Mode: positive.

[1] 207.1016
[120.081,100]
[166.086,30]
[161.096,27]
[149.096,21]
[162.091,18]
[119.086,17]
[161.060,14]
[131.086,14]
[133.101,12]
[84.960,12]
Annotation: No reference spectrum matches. No confident formula. Neutral losses: CH2O2 to 161.096, C2H6O to 161.060, C2H2O3 to 133.101. By mass alone: 149.096 C10H13O+, 133.101 C10H13+, 131.086 C10H11+, 119.086 C9H11+. RT 2.7 min.

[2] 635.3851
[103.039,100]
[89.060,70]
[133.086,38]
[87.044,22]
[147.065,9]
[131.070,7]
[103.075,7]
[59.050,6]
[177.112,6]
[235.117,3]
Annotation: [M+H]+ of C28H58O15, probably HO-PEG14-OH, OCCOCCOCCOCCOCCOCCOCCOCCOCCOCCOCCOCCOCCOCCO. Class: Organooxygen compounds. RT 2.9 min.
Peaks: m/z 59.050 C3H7O+; m/z 87.044 C4H7O2+; m/z 89.060 C4H9O2+ (*CCOCCO); m/z 103.039 C4H7O3+; m/z 103.075 C5H11O2+; m/z 131.070 C6H11O3+; m/z 133.086 C6H13O3+ (*CCOCCOCCO); m/z 147.065 C6H11O4+; m/z 177.112 C8H17O4+ (*CCOCCOCCOCCO)
Possible structures for C28H58O15 [M+H]+ (probability): HO-PEG14-OH, OCCOCCOCCOCCOCCOCCOCCOCCOCCOCCOCCOCCOCCOCCO: 75%; something else: 25%

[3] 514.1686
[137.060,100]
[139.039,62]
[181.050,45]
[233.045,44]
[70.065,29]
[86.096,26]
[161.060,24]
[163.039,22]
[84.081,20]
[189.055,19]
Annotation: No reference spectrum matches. Formula candidates: C24H29NNaO10+ (92% of fragment height); C26H28NO10+ (92% of fragment height). By mass alone: 139.039 C7H7O3+, 137.060 C8H9O2+, 86.096 C5H12N+, 84.081 C5H10N+, 70.065 C4H8N+. RT 2.9 min.

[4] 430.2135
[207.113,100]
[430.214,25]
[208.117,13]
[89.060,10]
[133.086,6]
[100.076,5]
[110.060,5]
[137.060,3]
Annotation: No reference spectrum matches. Formula candidates: C23H29FN3O4+ (89% of fragment height). By mass alone: 133.086 C6H13O3+, 89.060 C4H9O2+. RT 3.0 min.

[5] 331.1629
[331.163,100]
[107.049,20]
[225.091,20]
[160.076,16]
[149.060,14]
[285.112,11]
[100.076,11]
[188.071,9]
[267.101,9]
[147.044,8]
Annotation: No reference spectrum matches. Formula candidates: C16H24N2NaO4+ (77% of fragment height). By mass alone: 107.049 C7H7O+, 100.076 C5H10NO+. RT 3.1 min.

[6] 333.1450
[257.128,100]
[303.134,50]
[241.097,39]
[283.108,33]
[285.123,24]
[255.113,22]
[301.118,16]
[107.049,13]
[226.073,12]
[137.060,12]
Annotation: Tentative composition C17H21N2O5+. RT 3.2 min.
Peaks: m/z 107.049 C7H7O+; m/z 137.060 C8H9O2+; m/z 226.073 C13H10N2O2+•; m/z 241.097 C14H13N2O2+; m/z 255.113 C15H15N2O2+; m/z 257.128 C15H17N2O2+; m/z 283.108 C16H15N2O3+; m/z 285.123 C16H17N2O3+; m/z 301.118 C16H17N2O4+; m/z 303.134 C16H19N2O4+

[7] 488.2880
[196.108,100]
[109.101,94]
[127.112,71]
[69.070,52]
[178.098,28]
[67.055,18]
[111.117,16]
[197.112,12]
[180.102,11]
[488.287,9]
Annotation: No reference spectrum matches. No confident formula. By mass alone: 127.112 C8H15O+, 111.117 C8H15+, 109.101 C8H13+, 69.070 C5H9+, 67.055 C5H7+. RT 3.3 min.

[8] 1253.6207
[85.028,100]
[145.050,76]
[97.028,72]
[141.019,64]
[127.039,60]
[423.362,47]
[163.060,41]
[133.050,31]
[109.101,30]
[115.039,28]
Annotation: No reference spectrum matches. No confident formula. By mass alone: 163.060 C6H11O5+, 145.050 C6H9O4+, 141.019 C6H5O4+, 133.050 C5H9O4+, 127.039 C6H7O3+, 115.039 C5H7O3+, 109.101 C8H13+, 97.028 C5H5O2+, 85.028 C4H5O2+. RT 3.3 min.

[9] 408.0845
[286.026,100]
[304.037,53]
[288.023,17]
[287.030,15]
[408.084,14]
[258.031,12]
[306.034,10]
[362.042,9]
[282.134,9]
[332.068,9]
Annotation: [M+H]+ of C19H18ClNO7; best candidate, uncertain: CCOC(=O)c1c(COCC(=O)O)nc(C)c(C(=O)O)c1-c1ccccc1Cl. Class: Benzene and substituted derivatives. RT 3.3 min.
Peaks: m/z 258.031 C14H9ClNO2+; m/z 286.026 C15H9ClNO3+; m/z 304.037 C15H11ClNO4+; m/z 332.068 C17H15ClNO4+; m/z 362.042 C17H13ClNO6+; m/z 408.084 precursor
Possible structures for C19H18ClNO7 [M+H]+ (probability): CCOC(=O)c1c(COCC(=O)O)nc(C)c(C(=O)O)c1-c1ccccc1Cl: 65%; CCOC(=O)c1c(C)nc(CO)c(C(=O)OCC(=O)O)c1-c1ccccc1Cl (in silico): 3%; something else: 32%

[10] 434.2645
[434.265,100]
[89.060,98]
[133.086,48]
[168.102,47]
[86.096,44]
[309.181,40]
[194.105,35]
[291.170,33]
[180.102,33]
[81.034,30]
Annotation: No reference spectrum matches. Formula candidates: C23H36N3O5+ (88% of fragment height). If right, neutral C23H35N3O5, [M+H]+. Under C23H36N3O5+: fragments: 309.181 C16H25N2O4+, 291.170 C16H23N2O3+, 180.102 C10H14NO2+, 168.102 C9H14NO2+, 86.096 C5H12N+, 81.034 C5H5O+. RT 3.3 min.

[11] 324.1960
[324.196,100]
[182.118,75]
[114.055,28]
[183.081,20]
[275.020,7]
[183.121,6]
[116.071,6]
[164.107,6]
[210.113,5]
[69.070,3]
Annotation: Tentative composition C21H26NO2+. RT 3.3 min.
Peaks: m/z 69.070 C5H9+; m/z 114.055 C5H8NO2+; m/z 116.071 C5H10NO2+; m/z 164.107 C10H14NO+; m/z 182.118 C10H16NO2+; m/z 183.081 C13H11O+; m/z 324.196 precursor

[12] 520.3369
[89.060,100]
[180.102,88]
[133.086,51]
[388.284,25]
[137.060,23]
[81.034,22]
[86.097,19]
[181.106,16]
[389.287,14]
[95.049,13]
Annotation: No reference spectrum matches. No confident formula. By mass alone: 137.060 C8H9O2+, 133.086 C6H13O3+, 95.049 C6H7O+, 89.060 C4H9O2+, 86.097 C5H12N+, 81.034 C5H5O+. RT 3.4 min.

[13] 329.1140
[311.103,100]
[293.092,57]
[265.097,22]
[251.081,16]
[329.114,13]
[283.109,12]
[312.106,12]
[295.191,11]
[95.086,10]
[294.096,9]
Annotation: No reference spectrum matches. Formula candidates: C17H17N2O5+ (80% of fragment height). If right, neutral C17H16N2O5, [M+H]+. Under C17H17N2O5+: peaks explained: 311.103 C17H15N2O4+, 293.092 C17H13N2O3+, 283.109 C16H15N2O3+, 265.097 C16H13N2O2+, 251.081 C15H11N2O2+, 95.086 C7H11+. Neutral losses: CH2O2 to 283.109. RT 3.5 min.

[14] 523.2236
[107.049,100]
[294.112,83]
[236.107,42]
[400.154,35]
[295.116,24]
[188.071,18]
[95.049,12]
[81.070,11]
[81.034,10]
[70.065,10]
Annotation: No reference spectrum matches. No confident formula. By mass alone: 107.049 C7H7O+, 95.049 C6H7O+, 81.070 C6H9+, 81.034 C5H5O+, 70.065 C4H8N+. RT 3.5 min.

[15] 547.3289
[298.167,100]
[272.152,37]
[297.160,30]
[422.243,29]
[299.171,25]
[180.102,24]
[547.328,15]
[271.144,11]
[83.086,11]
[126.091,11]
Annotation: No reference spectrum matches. No confident formula. By mass alone: 126.091 C7H12NO+, 83.086 C6H11+. RT 3.6 min.

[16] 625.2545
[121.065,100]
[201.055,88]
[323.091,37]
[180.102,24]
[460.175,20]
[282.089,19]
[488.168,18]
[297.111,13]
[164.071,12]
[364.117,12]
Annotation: Tentatively Cannabisin D, COc1cc(C2c3cc(O)c(OC)cc3C=C(C(=O)NCCc3ccc(O)cc3)C2C(=O)NCCc2ccc(O)cc2)ccc1O or a related isomer (C36H36N2O8, [M+H]+). RT 3.6 min.
Peaks: m/z 121.065 C8H9O+; m/z 164.071 C9H10NO2+; m/z 180.102 C10H14NO2+; m/z 201.055 C12H9O3+; m/z 282.089 C17H14O4+•; m/z 297.111 C18H17O4+; m/z 323.091 C19H15O5+; m/z 364.117 C21H18NO5+; m/z 460.175 C27H26NO6+
Possible structures for C36H36N2O8 [M+H]+ (probability): Cannabisin D, COc1cc(C2c3cc(O)c(OC)cc3C=C(C(=O)NCCc3ccc(O)cc3)C2C(=O)NCCc2ccc(O)cc2)ccc1O: 32%; COc1cc(C2c3cc(O)c(OC)cc3C(=CC(=O)NCCc3ccc(O)cc3)C2C(=O)NCCc2ccc(O)cc2)ccc1O: 8%; Grossamide or its isomer, COc1cc(C2Oc3c(OC)cc(C=CC(=O)NCCc4ccc(O)cc4)cc3C2C(=O)NCCc2ccc(O)cc2)ccc1O: 6%; Heliotropamide, COc1cc(C=C2C(=O)N(CCc3ccc(O)cc3)C(c3ccc(O)c(OC)c3)C2C(=O)NCCc2ccc(O)cc2)ccc1O: 3%; COc1cc(C=C(C(=O)NCCc2ccc(O)cc2)C(=Cc2ccc(O)c(OC)c2)C(=O)NCCc2ccc(O)cc2)ccc1O: 3%; something else: 48%

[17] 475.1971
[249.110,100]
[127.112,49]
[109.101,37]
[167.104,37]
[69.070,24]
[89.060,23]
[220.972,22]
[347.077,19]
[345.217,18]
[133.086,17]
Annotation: Tentative composition C20H36NaO9S+. RT 3.7 min.
Peaks: m/z 69.070 C5H9+; m/z 89.060 C4H9O2+; m/z 109.101 C8H13+; m/z 127.112 C8H15O+; m/z 133.086 C6H13O3+; m/z 167.104 C8H16NaO2+; m/z 220.972 C4H6NaO7S+; m/z 249.110 C12H18NaO4+; m/z 347.077 C12H20NaO8S+

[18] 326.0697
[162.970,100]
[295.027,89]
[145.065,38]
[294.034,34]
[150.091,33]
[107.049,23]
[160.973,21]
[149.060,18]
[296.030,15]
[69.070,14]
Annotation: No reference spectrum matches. No confident formula. Neutral losses: CH5N to 295.027. By mass alone: 150.091 C9H12NO+, 107.049 C7H7O+, 69.070 C5H9+. RT 3.7 min.

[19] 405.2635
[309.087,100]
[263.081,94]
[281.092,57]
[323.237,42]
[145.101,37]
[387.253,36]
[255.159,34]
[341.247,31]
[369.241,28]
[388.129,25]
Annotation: Ion C24H37O5+, likely [M+H]+ of C24H36O5; structure open. Class: Steroids and steroid derivatives. RT 3.7 min.
Peaks: m/z 145.101 C11H13+; m/z 255.159 C14H23O4+; m/z 323.237 C23H31O+; m/z 341.247 C23H33O2+; m/z 369.241 C24H33O3+; m/z 387.253 C24H35O4+
Possible structures for C24H36O5 [M+H]+ (probability): 3alpha,11-Dihydroxy-12-oxo-5beta-chol-9(11)-en-24-oic Acid, CC(CCC(=O)O)C1CCC2C3CCC4CC(O)CCC4(C)C3=C(O)C(=O)C12C: 9%; 7beta-hydroxy-3,12-dioxo-5beta-cholan-24-oate, CC(CCC(=O)O)C1CCC2C3C(O)CC4CC(=O)CCC4(C)C3CC(=O)C12C: 5%; 2beta,3beta-Dihydroxy-6-oxo-5alpha-chol-7-en-24-oic acid, CC(CCC(=O)O)C1CCC2C3=CC(=O)C4CC(O)C(O)CC4(C)C3CCC21C: 4%; something else: 82%

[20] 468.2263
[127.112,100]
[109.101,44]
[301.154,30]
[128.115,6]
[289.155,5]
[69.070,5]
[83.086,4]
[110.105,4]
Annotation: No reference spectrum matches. No confident formula. By mass alone: 127.112 C8H15O+, 109.101 C8H13+. RT 3.8 min.

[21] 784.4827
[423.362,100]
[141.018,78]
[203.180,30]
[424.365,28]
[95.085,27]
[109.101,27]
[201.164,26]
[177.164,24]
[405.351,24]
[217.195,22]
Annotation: Likely Soyasaponin IV, CC1(C)CC(O)C2(C)CCC3(C)C(=CCC4C5(C)CCC(OC6OC(C(=O)O)C(O)C(O)C6OC6OCC(O)C(O)C6O)C(C)(CO)C5CCC43C)C2C1 or a close isomer (C41H66O13, [M+NH4]+). Class: Prenol lipids. RT 3.9 min.
Peaks: m/z 95.085 C7H11+; m/z 109.101 C8H13+; m/z 141.018 C6H5O4+; m/z 177.164 C13H21+; m/z 201.164 C15H21+; m/z 203.180 C15H23+; m/z 217.195 C16H25+; m/z 405.351 C30H45+; m/z 423.362 C30H47O+

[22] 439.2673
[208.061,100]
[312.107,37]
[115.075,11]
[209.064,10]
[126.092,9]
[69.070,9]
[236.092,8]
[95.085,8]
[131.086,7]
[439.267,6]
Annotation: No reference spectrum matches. No confident formula. By mass alone: 131.086 C10H11+, 126.092 C7H12NO+, 115.075 C6H11O2+, 95.085 C7H11+, 69.070 C5H9+. RT 4.0 min.

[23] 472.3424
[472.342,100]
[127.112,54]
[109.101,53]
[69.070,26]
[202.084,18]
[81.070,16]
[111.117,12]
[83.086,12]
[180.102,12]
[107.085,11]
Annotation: Tentative composition C29H46NO4+. RT 4.0 min.
Peaks: m/z 69.070 C5H9+; m/z 81.070 C6H9+; m/z 83.086 C6H11+; m/z 107.085 C8H11+; m/z 109.101 C8H13+; m/z 111.117 C8H15+; m/z 127.112 C8H15O+; m/z 180.102 C10H14NO2+; m/z 472.342 precursor

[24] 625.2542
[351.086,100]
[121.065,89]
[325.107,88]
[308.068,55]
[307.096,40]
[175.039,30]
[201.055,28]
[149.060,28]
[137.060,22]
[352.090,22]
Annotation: Likely Grossamide or its isomer, COc1cc(C2Oc3c(OC)cc(C=CC(=O)NCCc4ccc(O)cc4)cc3C2C(=O)NCCc2ccc(O)cc2)ccc1O or a close isomer (C36H36N2O8, [M+H]+). Class: 2-arylbenzofuran flavonoids. RT 4.0 min.
Peaks: m/z 121.065 C8H9O+; m/z 137.060 C8H9O2+; m/z 149.060 C9H9O2+; m/z 175.039 C10H7O3+; m/z 201.055 C12H9O3+; m/z 307.096 C19H15O4+; m/z 308.068 C18H12O5+•; m/z 325.107 C19H17O5+; m/z 351.086 C20H15O6+
Possible structures for C36H36N2O8 [M+H]+ (probability): Grossamide or its isomer, COc1cc(C2Oc3c(OC)cc(C=CC(=O)NCCc4ccc(O)cc4)cc3C2C(=O)NCCc2ccc(O)cc2)ccc1O: 35%; COc1cc(C=C(C(=O)NCCc2ccc(O)cc2)C(=Cc2ccc(O)c(OC)c2)C(=O)NCCc2ccc(O)cc2)ccc1O: 5%; COc1cc(O)cc(C2Oc3c(OC)cc(C=CC(=O)NCCc4ccc(O)cc4)cc3C2C(=O)NCCc2ccc(O)cc2)c1: 3%; something else: 57%

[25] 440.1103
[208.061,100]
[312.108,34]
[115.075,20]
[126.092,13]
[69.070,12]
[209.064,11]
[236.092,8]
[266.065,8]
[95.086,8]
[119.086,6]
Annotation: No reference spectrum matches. Formula candidates: C20H23ClNO8+ (92% of fragment height). By mass alone: 126.092 C7H12NO+, 119.086 C9H11+, 115.075 C6H11O2+, 95.086 C7H11+, 69.070 C5H9+. RT 4.1 min.

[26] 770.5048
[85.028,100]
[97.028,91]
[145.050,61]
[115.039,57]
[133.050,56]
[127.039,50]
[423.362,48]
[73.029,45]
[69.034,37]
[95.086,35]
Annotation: Ion C41H72NO12+, likely [M+NH4]+ of C41H68O12; structure open. RT 4.3 min.
Peaks: m/z 69.034 C4H5O+; m/z 73.029 C3H5O2+; m/z 85.028 C4H5O2+; m/z 95.086 C7H11+; m/z 97.028 C5H5O2+; m/z 115.039 C5H7O3+; m/z 127.039 C6H7O3+; m/z 133.050 C5H9O4+; m/z 145.050 C6H9O4+; m/z 423.362 C30H47O+

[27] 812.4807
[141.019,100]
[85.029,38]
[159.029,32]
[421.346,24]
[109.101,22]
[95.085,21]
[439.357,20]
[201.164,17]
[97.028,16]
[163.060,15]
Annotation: Ion C42H70NO14+, likely [M+NH4]+ of C42H66O14; structure open. Class: Prenol lipids. RT 4.3 min.
Peaks: m/z 85.029 C4H5O2+; m/z 95.085 C7H11+; m/z 97.028 C5H5O2+; m/z 109.101 C8H13+; m/z 141.019 C6H5O4+; m/z 159.029 C6H7O5+; m/z 163.060 C6H11O5+; m/z 201.164 C15H21+; m/z 421.346 C30H45O+; m/z 439.357 C30H47O2+
Possible structures for C42H66O14 [M+NH4]+ (probability): CC1(C(=O)O)CCC2(C)CCC3(C)C(=CCC4C5(C)CCC(OC6OC(CO)C(O)C(O)C6OC6OC(C(=O)O)C(O)C(O)C6O)C(C)(C)C5CCC43C)C2C1: 4%; Zingibroside R1, CC1(C)CCC2(C(=O)O)CCC3(C)C(=CCC4C5(C)CCC(OC6OC(C(=O)O)C(O)C(O)C6OC6OC(CO)C(O)C(O)C6O)C(C)(C)C5CCC43C)C2C1: 4%; CC1(C)CCC2(C(=O)O)CCC3(C)C(=CCC4C5(C)CCC(OC6OC(CO)C(O)C(O)C6OC6OC(C(=O)O)C(O)C(O)C6O)C(C)(C)C5CCC43C)C2C1: 3%; something else: 89%

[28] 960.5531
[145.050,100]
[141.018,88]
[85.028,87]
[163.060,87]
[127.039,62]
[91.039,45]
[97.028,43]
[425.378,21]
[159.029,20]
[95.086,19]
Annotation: Tentatively Oleanoglycotoxin-A, CC1(C)CCC2(C(=O)O)CCC3(C)C(=CCC4C5(C)CCC(OC6OC(CO)C(OC7OC(CO)C(O)C(O)C7O)C(O)C6OC6OC(CO)C(O)C(O)C6O)C(C)(C)C5CCC43C)C2C1 or a related isomer (C48H78O18, [M+NH4]+). RT 4.3 min.
Peaks: m/z 85.028 C4H5O2+; m/z 91.039 C3H7O3+; m/z 95.086 C7H11+; m/z 97.028 C5H5O2+; m/z 127.039 C6H7O3+; m/z 141.018 C6H5O4+; m/z 145.050 C6H9O4+; m/z 159.029 C6H7O5+; m/z 163.060 C6H11O5+; m/z 425.378 C30H49O+

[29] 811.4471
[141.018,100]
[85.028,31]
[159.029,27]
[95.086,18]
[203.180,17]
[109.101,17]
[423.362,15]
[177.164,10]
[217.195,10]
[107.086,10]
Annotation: Likely CC1(C)CC(O)C2(C)CCC3(C)C(=CCC4C5(C)CCC(OC6OC(C(=O)O)C(O)C(O)C6OC6OC(C(=O)O)C(O)C(O)C6O)C(C)(CO)C5CCC43C)C2C1 or a close isomer (C42H66O15, [M+H]+). RT 4.3 min.
Peaks: m/z 85.028 C4H5O2+; m/z 95.086 C7H11+; m/z 107.086 C8H11+; m/z 109.101 C8H13+; m/z 141.018 C6H5O4+; m/z 159.029 C6H7O5+; m/z 177.164 C13H21+; m/z 203.180 C15H23+; m/z 217.195 C16H25+; m/z 423.362 C30H47O+

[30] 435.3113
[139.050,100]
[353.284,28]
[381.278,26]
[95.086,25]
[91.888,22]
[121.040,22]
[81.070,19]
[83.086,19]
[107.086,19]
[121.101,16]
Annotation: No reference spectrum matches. No confident formula. By mass alone: 139.050 C6H7N2O2+, 121.101 C9H13+, 107.086 C8H11+, 95.086 C7H11+, 83.086 C6H11+, 81.070 C6H9+. RT 4.4 min.

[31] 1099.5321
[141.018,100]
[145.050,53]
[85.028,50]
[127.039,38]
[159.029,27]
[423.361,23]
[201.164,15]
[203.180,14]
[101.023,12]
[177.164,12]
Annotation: Tentative composition C54H83O23+. RT 4.4 min.
Peaks: m/z 85.028 C4H5O2+; m/z 101.023 C4H5O3+; m/z 127.039 C6H7O3+; m/z 141.018 C6H5O4+; m/z 145.050 C6H9O4+; m/z 159.029 C6H7O5+; m/z 177.164 C13H21+; m/z 201.164 C15H21+; m/z 203.180 C15H23+; m/z 423.361 C30H47O+

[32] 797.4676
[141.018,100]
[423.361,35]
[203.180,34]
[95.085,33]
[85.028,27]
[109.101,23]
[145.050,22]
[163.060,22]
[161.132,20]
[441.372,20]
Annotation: Tentatively Soyasaponin III, CC1(C)CC(O)C2(C)CCC3(C)C(=CCC4C5(C)CCC(OC6OC(C(=O)O)C(O)C(O)C6OC6OC(CO)C(O)C(O)C6O)C(C)(CO)C5CCC43C)C2C1 or a related isomer (C42H68O14, [M+H]+). RT 4.4 min.
Peaks: m/z 85.028 C4H5O2+; m/z 95.085 C7H11+; m/z 109.101 C8H13+; m/z 141.018 C6H5O4+; m/z 145.050 C6H9O4+; m/z 161.132 C12H17+; m/z 163.060 C6H11O5+; m/z 203.180 C15H23+; m/z 423.361 C30H47O+; m/z 441.372 C30H49O2+
Possible structures for C42H68O14 [M+H]+ (probability): Soyasaponin III, CC1(C)CC(O)C2(C)CCC3(C)C(=CCC4C5(C)CCC(OC6OC(C(=O)O)C(O)C(O)C6OC6OC(CO)C(O)C(O)C6O)C(C)(CO)C5CCC43C)C2C1: 29%; something else: 71%

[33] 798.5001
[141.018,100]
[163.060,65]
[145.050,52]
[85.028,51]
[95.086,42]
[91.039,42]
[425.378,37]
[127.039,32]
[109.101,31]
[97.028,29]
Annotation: Tentatively CC1(C)CCC2(C)C(O)CC3(C)C(=CCC4C5(C)CCC(OC6OC(C(=O)O)C(O)C(O)C6OC6OC(CO)C(O)C(O)C6O)C(C)(C)C5CCC43C)C2C1 or a related isomer (C42H68O13, [M+NH4]+). Class: Prenol lipids. RT 4.5 min.
Peaks: m/z 85.028 C4H5O2+; m/z 91.039 C3H7O3+; m/z 95.086 C7H11+; m/z 97.028 C5H5O2+; m/z 109.101 C8H13+; m/z 127.039 C6H7O3+; m/z 141.018 C6H5O4+; m/z 145.050 C6H9O4+; m/z 163.060 C6H11O5+; m/z 425.378 C30H49O+
Possible structures for C42H68O13 [M+NH4]+ (probability): Azukisaponin I, CC1(C)CC(O)C2(C)CCC3(C)C(=CCC4C5(C)CCC(OC6OC(C(=O)O)C(O)C(O)C6OC6OC(CO)C(O)C(O)C6O)C(C)(C)C5CCC43C)C2C1: 20%; CC1(C)CCC2(C)C(O)CC3(C)C(=CCC4C5(C)CCC(OC6OC(C(=O)O)C(O)C(O)C6OC6OC(CO)C(O)C(O)C6O)C(C)(C)C5CCC43C)C2C1: 5%; CC1(C)CCC2(CO)CCC3(C)C(=CCC4C5(C)CCC(OC6OC(C(=O)O)C(O)C(OC7OC(CO)C(O)C(O)C7O)C6O)C(C)(C)C5CCC43C)C2C1 (in silico): 3%; something else: 72%

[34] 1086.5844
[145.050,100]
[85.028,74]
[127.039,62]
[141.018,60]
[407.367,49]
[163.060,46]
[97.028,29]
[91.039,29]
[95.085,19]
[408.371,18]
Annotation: Tentatively Soyasaponin bg, CC1=C(O)C(=O)CC(OC2CC(C)(C)CC3C4=CCC5C6(C)CCC(OC7OC(C(=O)O)C(O)C(O)C7OC7OC(CO)C(O)C(O)C7OC7OC(C)C(O)C(O)C7O)C(C)(CO)C6CCC5(C)C4(C)CCC23C)O1 or a related isomer (C54H84O21, [M+NH4]+). RT 4.6 min.
Peaks: m/z 85.028 C4H5O2+; m/z 91.039 C3H7O3+; m/z 95.085 C7H11+; m/z 97.028 C5H5O2+; m/z 127.039 C6H7O3+; m/z 141.018 C6H5O4+; m/z 145.050 C6H9O4+; m/z 163.060 C6H11O5+; m/z 407.367 C30H47+
Possible structures for C54H84O21 [M+NH4]+ (probability): Soyasaponin bg, CC1=C(O)C(=O)CC(OC2CC(C)(C)CC3C4=CCC5C6(C)CCC(OC7OC(C(=O)O)C(O)C(O)C7OC7OC(CO)C(O)C(O)C7OC7OC(C)C(O)C(O)C7O)C(C)(CO)C6CCC5(C)C4(C)CCC23C)O1: 43%; CC1=C(O)C(=O)CC(OC2CC(C)(C)CC3C4=CCC5C6(C)CCC(OC7OC(CO)C(O)C(O)C7OC7OC(CO)C(O)C(O)C7OC7OC(C)C(O)C(O)C7O)C(C)(C)C6CCC5(C)C4(C)CCC23C(=O)O)O1: 5%; CC=C(C)C(=O)OC1C(OC(C)=O)C2(C(=O)O)CCC3(C)C(=CCC4C5(C)CCC(OC6OC(CO)C(OC7OCC(O)C(O)C7O)C(O)C6OC6OC(CO)C(O)C(O)C6O)C(C)(C)C5CCC43C)C2CC1(C)C: 4%; something else: 48%

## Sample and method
Organism: Homo sapiens
Mass spectrometer: Q Exactive
Study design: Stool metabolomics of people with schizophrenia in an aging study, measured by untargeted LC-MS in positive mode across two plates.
Material: stool
Method: positive mode, Q Exactive
Clinical group: schizophrenia
Data set: Schizophrenia and aging study
Accession: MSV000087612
